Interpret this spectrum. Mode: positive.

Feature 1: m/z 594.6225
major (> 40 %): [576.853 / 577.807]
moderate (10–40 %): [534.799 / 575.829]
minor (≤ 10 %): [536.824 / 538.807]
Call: Likely inorganic or metal-containing ion. Estimated probability 0.80. Observed at 4090 s.

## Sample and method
Source: Homo sapiens
Acquired on: LTQ Orbitrap Velos
Preparation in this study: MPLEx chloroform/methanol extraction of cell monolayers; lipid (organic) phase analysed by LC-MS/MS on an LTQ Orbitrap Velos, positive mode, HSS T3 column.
Time: 24 h
Material: primary human airway epithelial cells
Treatment: mock infection
Method: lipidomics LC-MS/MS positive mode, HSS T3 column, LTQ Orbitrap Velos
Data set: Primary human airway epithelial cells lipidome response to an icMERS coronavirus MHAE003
